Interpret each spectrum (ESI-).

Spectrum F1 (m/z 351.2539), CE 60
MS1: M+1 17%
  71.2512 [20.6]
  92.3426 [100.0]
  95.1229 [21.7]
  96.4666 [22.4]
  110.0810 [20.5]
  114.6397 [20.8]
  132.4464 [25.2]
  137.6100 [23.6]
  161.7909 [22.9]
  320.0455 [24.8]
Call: Ion formula probably C21H35O4-. Some main peaks are unassigned, so the spectrum may be mixed. RT 471 s.

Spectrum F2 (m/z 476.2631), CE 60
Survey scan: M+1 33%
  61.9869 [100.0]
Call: Ion formula probably C24H39NNaO7-. Another ion of the same compound would help confirm this. RT 439 s.

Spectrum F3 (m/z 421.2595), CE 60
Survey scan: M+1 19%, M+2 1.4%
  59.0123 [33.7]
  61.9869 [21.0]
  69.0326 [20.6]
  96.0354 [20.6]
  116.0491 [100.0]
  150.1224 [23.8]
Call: Ion formula probably C24H37O6-. This scan alone may not settle the call. Some main peaks are unassigned, so the spectrum may be mixed. RT 307 s.

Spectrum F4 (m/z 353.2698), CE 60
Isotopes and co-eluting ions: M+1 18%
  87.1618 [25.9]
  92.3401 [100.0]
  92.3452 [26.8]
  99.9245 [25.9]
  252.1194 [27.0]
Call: Ion formula probably C21H37O4-. This scan alone may not settle the call. Some main peaks are unassigned, so the spectrum may be mixed. RT 489 s.

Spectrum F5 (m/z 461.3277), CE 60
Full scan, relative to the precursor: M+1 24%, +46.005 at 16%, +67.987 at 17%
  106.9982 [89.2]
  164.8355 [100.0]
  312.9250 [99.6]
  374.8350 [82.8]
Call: Ion formula probably C28H45O5-. Some main peaks are unassigned, so the spectrum may be mixed. RT 497 s.

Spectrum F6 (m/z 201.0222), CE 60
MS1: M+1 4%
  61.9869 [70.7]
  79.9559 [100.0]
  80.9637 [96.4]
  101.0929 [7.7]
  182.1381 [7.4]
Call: Likely inorganic or metal-containing ion. Confidence 0.65. RT 188 s.

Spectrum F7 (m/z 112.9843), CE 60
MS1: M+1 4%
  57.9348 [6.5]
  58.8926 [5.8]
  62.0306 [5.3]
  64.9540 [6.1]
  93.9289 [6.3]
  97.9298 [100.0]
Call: Likely inorganic or metal-containing ion. Confidence 0.65. RT 500 s.

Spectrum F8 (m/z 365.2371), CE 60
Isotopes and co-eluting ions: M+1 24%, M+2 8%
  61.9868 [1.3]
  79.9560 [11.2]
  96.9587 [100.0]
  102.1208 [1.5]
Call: Ion formula C18H37O5S-; adduct and structure open. RT 521 s.

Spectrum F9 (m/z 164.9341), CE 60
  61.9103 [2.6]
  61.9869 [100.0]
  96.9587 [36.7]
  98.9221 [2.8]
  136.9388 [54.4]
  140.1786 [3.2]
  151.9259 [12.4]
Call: Likely inorganic or metal-containing ion. Confidence 0.80. The spectrum may be mixed. RT 75 s.

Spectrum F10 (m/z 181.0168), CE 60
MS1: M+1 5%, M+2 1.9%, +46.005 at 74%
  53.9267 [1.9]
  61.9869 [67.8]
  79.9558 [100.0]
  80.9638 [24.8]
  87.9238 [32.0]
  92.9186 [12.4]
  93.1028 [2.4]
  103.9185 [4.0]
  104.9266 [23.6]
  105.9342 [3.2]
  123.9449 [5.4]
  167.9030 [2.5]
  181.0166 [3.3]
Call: Likely inorganic or metal-containing ion. Confidence 0.80. RT 103 s.

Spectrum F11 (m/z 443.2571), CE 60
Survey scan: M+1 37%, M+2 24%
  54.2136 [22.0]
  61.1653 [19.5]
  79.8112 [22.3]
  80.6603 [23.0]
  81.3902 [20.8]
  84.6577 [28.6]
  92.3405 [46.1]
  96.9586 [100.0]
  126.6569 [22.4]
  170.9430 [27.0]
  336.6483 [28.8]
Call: Ion formula probably C24H40ClO5-. Another ion of the same compound would help confirm this. Some main peaks are unassigned, so the spectrum may be mixed. RT 302 s.

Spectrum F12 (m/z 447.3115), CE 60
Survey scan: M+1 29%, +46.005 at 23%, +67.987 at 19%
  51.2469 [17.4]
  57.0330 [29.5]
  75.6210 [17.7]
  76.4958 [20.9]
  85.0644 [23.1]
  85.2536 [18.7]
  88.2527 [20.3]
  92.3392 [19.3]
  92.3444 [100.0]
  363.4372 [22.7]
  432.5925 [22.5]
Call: Ion formula probably C27H43O5-. Some main peaks are unassigned, so the spectrum may be mixed. RT 426 s.

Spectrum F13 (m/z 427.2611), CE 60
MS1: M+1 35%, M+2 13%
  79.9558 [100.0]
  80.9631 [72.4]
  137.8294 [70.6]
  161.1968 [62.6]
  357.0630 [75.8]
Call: Ion formula probably C24H40ClO4-. Another ion of the same compound would help confirm this. Some main peaks are unassigned, so the spectrum may be mixed. RT 337 s.

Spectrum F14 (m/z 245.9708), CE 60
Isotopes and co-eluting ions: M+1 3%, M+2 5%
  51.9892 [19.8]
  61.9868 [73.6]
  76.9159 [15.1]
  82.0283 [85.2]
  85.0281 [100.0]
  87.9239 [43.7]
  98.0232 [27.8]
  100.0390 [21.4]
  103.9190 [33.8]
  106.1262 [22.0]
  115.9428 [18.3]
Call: Likely inorganic or metal-containing ion. Confidence 0.80. RT 90 s.

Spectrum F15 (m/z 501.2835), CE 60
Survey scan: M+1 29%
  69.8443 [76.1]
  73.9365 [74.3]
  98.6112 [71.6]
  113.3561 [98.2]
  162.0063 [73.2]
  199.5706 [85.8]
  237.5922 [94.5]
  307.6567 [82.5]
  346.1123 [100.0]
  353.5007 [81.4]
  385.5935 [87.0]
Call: Ion formula probably C22H46O10P-. Another ion of the same compound would help confirm this. Some main peaks are unassigned, so the spectrum may be mixed. RT 429 s.

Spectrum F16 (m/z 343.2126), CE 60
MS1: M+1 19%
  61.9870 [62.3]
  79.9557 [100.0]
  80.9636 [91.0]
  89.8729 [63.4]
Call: Ion formula probably C18H31O6-. This scan alone may not settle the call. Some main peaks are unassigned, so the spectrum may be mixed. RT 250 s.

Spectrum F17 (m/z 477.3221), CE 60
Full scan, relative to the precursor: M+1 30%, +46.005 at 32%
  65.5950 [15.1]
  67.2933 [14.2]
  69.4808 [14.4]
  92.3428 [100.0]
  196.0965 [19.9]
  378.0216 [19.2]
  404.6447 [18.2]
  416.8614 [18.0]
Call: Ion formula probably C28H45O6-. Some main peaks are unassigned, so the spectrum may be mixed. RT 364 s.

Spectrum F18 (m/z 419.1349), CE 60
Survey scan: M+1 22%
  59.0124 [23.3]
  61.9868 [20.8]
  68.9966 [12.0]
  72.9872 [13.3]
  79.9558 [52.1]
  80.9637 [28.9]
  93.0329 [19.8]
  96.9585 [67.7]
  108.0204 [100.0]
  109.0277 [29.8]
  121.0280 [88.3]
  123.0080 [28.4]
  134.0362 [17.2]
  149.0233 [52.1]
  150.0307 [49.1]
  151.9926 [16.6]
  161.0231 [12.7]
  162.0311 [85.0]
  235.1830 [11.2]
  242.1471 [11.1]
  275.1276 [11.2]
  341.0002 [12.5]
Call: By mass alone: 134.0362 C6H4N3O-, 108.0204 C4H2N3O-. RT 236 s.

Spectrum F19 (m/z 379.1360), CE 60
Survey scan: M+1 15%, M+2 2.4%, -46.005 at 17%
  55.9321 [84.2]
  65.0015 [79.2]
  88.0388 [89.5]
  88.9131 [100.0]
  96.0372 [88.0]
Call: Ion formula probably C14H23N2O10-. Some main peaks are unassigned, so the spectrum may be mixed. RT 105 s.

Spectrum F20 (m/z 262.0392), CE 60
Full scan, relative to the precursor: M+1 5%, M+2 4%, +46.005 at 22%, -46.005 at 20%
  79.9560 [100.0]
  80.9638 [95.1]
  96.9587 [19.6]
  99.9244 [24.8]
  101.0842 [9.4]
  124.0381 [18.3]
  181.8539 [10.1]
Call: Likely inorganic or metal-containing ion. Confidence 0.80. RT 175 s.

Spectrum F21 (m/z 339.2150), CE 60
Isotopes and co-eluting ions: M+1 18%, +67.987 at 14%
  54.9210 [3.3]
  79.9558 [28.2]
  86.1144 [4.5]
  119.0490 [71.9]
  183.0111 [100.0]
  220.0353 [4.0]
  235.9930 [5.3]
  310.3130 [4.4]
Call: Ion formula probably C17H32NaO5-. Another ion of the same compound would help confirm this. Some main peaks are unassigned, so the spectrum may be mixed. RT 469 s.

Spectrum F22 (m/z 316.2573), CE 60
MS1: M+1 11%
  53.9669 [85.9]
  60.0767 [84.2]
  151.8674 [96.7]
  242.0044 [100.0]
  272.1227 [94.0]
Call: Ion formula C18H35O4-; adduct and structure open. The selected precursor is its M+1 isotope peak. RT 368 s.

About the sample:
Source: Rattus norvegicus
Acquired on: Thermo Q Exactive Orbitrap
Run details: health: CCl4-induced liver fibrosis; time: 2 weeks; treatment: Rhododendron molle extract; material: feces; dose: 0.07875 g/kg body weight
Title: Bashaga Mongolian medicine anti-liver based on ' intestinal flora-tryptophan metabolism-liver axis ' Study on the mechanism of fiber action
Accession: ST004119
